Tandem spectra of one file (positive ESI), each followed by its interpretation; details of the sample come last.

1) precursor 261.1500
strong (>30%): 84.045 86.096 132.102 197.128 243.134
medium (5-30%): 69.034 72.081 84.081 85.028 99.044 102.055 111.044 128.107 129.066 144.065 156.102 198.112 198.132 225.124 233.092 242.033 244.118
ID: Small ions: 85.028 C4H5O2+. Formula: undetermined. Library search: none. Retention time: 0.7 min.

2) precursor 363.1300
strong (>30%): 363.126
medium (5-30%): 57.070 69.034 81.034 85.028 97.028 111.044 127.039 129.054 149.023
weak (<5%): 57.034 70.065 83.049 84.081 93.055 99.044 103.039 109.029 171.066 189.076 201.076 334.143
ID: Mass differences fit C6H10O5 to 201.076. Small ions: 103.039 C4H7O3+, 93.055 C3H9O3+, 85.028 C4H5O2+, 84.081 C5H10N+, 70.065 C4H8N+, 57.070 C4H9+, 57.034 C3H5O+. Tentative formulas, best first: C16H19N4O6+ (score 0.18, explains 96%). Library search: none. Retention time: 0.5 min.

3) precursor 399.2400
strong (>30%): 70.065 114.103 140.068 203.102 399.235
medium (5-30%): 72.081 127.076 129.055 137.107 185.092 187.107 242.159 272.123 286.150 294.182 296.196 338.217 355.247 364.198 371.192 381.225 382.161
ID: Small ions: 137.107 C8H13N2+, 72.081 C4H10N+, 70.065 C4H8N+. Formula: undetermined. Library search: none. Retention time: 0.8 min.

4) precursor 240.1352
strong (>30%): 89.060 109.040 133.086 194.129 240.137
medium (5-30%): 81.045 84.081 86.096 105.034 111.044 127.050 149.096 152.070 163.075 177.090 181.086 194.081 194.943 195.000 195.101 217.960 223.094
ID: Ion C11H18N3O3+, likely [M+H]+ of C11H17N3O3; structure open. Class: Carboxylic acids and derivatives. A better scan would help confirm this. Confidence 0.78. Retention time: 1.2 min.
Ranked candidates for C11H17N3O3 [M+H]+: CCC(C)C(NC(=O)Cc1cnc[nH]1)C(=O)O (in silico) 13%; not listed 87%
Peak formulas, by exact mass: 240.137 precursor; 194.129 C10H16N3O+; 194.081 C10H12NO3+; 181.086 C10H13O3+; 163.075 C10H11O2+; 152.070 C8H10NO2+; 149.096 C10H13O+; 127.050 C5H7N2O2+; 111.044 C6H7O2+; 109.040 C5H5N2O+; 105.034 C7H5O+; 86.096 C5H12N+; 84.081 C5H10N+; 81.045 C4H5N2+

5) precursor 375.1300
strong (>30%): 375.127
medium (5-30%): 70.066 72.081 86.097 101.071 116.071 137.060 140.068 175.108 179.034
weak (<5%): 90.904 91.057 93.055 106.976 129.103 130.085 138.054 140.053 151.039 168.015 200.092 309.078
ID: Small ions: 129.103 C6H13N2O+, 116.071 C5H10NO2+, 101.071 C4H9N2O+, 93.055 C3H9O3+, 86.097 C5H12N+, 72.081 C4H10N+, 70.066 C4H8N+. Formula: undetermined. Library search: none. Retention time: 1.1 min.

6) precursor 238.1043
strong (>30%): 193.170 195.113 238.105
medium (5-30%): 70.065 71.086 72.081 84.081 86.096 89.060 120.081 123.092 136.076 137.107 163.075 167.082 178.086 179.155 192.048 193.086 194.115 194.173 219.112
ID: Ion formula probably C10H17NNaO4+. Another ion of the same compound would help confirm this. Retention time: 1.7 min.

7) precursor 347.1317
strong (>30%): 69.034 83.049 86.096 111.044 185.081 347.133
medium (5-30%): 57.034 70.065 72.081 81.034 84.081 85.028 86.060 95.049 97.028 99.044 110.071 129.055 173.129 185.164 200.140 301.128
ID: Mass differences fit C6H10O5 to 185.081. Small ions: 86.096 C5H12N+, 86.060 C4H8NO+, 85.028 C4H5O2+, 84.081 C5H10N+, 72.081 C4H10N+, 70.065 C4H8N+, 57.034 C3H5O+. Formula: undetermined. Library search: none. Retention time: 0.6 min.

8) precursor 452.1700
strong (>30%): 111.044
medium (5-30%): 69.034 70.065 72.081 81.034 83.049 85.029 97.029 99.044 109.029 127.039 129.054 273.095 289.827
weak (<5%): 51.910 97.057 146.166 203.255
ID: Small ions: 97.029 C5H5O2+, 85.029 C4H5O2+, 72.081 C4H10N+, 70.065 C4H8N+. Tentative formulas, best first: C25H26NO7+ (score 0.50, explains 84%); C17H30N3O9S+ (score 0.09, explains 87%). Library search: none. Retention time: 0.9 min.

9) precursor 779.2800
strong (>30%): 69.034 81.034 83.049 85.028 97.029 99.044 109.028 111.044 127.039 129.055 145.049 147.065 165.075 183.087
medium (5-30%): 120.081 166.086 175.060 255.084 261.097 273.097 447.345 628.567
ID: Small ions: 120.081 C8H10N+, 85.028 C4H5O2+. Formula: undetermined. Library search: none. Retention time: 0.5 min.

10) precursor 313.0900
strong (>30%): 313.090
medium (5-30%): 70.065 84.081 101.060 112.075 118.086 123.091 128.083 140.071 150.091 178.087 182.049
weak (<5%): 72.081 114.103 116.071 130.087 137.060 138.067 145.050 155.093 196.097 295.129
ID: Small ions: 130.087 C6H12NO2+, 123.091 C7H11N2+, 118.086 C5H12NO2+, 116.071 C5H10NO2+, 84.081 C5H10N+, 72.081 C4H10N+, 70.065 C4H8N+. Tentative formulas, best first: C13H12F3N4O2+ (score 0.30, explains 96%). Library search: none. Retention time: 0.6 min.

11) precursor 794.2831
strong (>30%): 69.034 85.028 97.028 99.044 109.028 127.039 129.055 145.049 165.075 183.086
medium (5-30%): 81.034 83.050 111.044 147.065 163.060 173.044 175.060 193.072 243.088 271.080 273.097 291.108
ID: Ion formula probably C30H49N3NaO20+. Another ion of the same compound would help confirm this. Confidence 0.74. Retention time: 0.6 min.
Peak formulas, by exact mass: 273.097 C12H17O7+; 193.072 C7H13O6+; 183.086 C6H15O6+; 175.060 C7H11O5+; 173.044 C7H9O5+; 165.075 C6H13O5+; 163.060 C6H11O5+; 147.065 C6H11O4+; 145.049 C6H9O4+; 129.055 C6H9O3+; 127.039 C6H7O3+; 111.044 C6H7O2+; 109.028 C6H5O2+; 99.044 C5H7O2+; 97.028 C5H5O2+; 85.028 C4H5O2+; 83.050 C5H7O+; 81.034 C5H5O+; 69.034 C4H5O+

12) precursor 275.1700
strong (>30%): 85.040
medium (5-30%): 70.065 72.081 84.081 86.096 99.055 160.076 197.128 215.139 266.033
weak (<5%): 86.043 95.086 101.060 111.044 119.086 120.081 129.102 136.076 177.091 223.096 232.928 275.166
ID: Small ions: 99.055 C4H7N2O+, 86.096 C5H12N+, 85.040 C3H5N2O+, 84.081 C5H10N+, 72.081 C4H10N+, 70.065 C4H8N+. Tentative formulas, best first: C11H23N4O4+ (score 0.10, explains 86%). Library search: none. Retention time: 1.5 min.

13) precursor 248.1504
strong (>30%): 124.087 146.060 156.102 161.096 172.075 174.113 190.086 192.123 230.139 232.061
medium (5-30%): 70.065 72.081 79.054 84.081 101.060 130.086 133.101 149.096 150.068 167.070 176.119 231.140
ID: Mass differences fit H2O to 230.139. Small ions: 84.081 C5H10N+, 72.081 C4H10N+, 70.065 C4H8N+. Formula: undetermined. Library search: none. Retention time: 1.4 min.

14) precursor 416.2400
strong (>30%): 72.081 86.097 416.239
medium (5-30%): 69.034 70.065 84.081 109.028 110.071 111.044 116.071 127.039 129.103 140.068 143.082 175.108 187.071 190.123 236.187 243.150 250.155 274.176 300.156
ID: Small ions: 116.071 C5H10NO2+, 86.097 C5H12N+, 84.081 C5H10N+, 72.081 C4H10N+, 70.065 C4H8N+. Tentative formulas, best first: C19H34N3O7+ (score 0.11, explains 92%). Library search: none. Retention time: 1.5 min.

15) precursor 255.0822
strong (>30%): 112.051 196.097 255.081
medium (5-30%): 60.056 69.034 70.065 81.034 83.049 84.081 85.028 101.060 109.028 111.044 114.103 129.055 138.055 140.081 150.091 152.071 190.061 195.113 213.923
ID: Small ions: 85.028 C4H5O2+, 70.065 C4H8N+. Formula: undetermined. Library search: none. Retention time: 0.8 min.

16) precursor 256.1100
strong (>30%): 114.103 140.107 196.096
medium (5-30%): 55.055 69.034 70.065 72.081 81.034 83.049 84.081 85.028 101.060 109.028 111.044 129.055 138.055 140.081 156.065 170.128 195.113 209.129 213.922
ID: Small ions: 85.028 C4H5O2+, 84.081 C5H10N+, 72.081 C4H10N+, 70.065 C4H8N+, 55.055 C4H7+. Formula: undetermined. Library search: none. Retention time: 0.7 min.

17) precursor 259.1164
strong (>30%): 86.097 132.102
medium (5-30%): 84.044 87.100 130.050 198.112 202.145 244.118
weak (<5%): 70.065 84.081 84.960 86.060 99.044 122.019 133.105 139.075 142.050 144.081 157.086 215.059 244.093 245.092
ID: Small ions: 86.097 C5H12N+, 84.044 C4H6NO+. Formula: undetermined. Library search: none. Retention time: 1.2 min.

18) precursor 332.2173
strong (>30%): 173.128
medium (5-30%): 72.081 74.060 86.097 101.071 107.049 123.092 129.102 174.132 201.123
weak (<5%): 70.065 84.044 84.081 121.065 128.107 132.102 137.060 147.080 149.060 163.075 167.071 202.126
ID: Ion C15H30N3O5+, likely [M+H]+ of C15H29N3O5; structure open. Confidence 0.92. Retention time: 1.8 min.
Ranked candidates for C15H29N3O5 [M+H]+: Thr-Val-Leu, CC(C)CC(NC(=O)C(NC(=O)C(N)C(C)O)C(C)C)C(=O)O 20%; Thr-Val-Ile, CCC(C)C(NC(=O)C(NC(=O)C(N)C(C)O)C(C)C)C(=O)O 14%; not listed 66%
Peak formulas, by exact mass: 201.123 C9H17N2O3+; 173.128 C8H17N2O2+; 129.102 C6H13N2O+; 128.107 C7H14NO+; 123.092 C7H11N2+; 107.049 C7H7O+; 101.071 C4H9N2O+; 86.097 C5H12N+; 74.060 C3H8NO+; 72.081 C4H10N+

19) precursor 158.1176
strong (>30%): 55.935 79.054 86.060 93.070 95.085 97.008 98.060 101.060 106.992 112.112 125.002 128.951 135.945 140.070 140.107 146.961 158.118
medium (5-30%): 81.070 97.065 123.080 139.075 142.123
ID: The ion is C8H16NO2+. Retention time: 0.6 min.

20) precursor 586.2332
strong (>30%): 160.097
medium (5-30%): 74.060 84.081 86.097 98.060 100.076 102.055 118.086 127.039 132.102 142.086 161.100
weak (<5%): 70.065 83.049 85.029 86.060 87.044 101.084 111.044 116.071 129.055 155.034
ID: Tentative formulas, best first: C23H40NO16+ (score 0.51, explains 96%). Under C23H40NO16+: assigned ions: 160.097 C7H14NO3+, 155.034 C7H7O4+, 127.039 C6H7O3+, 85.029 C4H5O2+. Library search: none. Retention time: 0.4 min.

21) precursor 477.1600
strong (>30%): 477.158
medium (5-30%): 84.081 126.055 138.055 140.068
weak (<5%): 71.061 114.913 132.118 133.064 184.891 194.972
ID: Small ions: 84.081 C5H10N+, 71.061 C3H7N2+. Formula: undetermined. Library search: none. Retention time: 0.7 min.

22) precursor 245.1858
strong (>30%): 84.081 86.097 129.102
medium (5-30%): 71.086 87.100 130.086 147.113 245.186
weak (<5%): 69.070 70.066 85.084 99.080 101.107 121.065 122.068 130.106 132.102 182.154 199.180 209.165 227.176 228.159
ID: [M+H]+ of C12H24N2O3; a weak lead is Leucylleucine, CC(C)CC(N)C(=O)NC(CC(C)C)C(=O)O or something close to it. Class: Carboxylic acids and derivatives. Confidence 0.67. Retention time: 1.6 min.
Ranked candidates for C12H24N2O3 [M+H]+: Leucylleucine, CC(C)CC(N)C(=O)NC(CC(C)C)C(=O)O 12%; Isoleucylisoleucine, CCC(C)C(N)C(=O)NC(C(=O)O)C(C)CC 6%; H-Leu-Ile-OH, CCC(C)C(NC(=O)C(N)CC(C)C)C(=O)O 6%; H-Ile-Leu-OH, CCC(C)C(N)C(=O)NC(CC(C)C)C(=O)O 3%; not listed 73%
Peak formulas, by exact mass: 245.186 precursor; 182.154 C11H20NO+; 147.113 C6H15N2O2+; 130.086 C6H12NO2+; 129.102 C6H13N2O+; 99.080 C6H11O+; 86.097 C5H12N+; 84.081 C5H10N+; 71.086 C5H11+; 69.070 C5H9+

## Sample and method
Species: Rattus norvegicus
MS platform: Q Exactive
Preparation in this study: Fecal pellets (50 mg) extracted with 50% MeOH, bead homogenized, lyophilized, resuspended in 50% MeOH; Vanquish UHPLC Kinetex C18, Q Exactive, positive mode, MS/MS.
Material: feces
Title: ONR RatStudy
MassIVE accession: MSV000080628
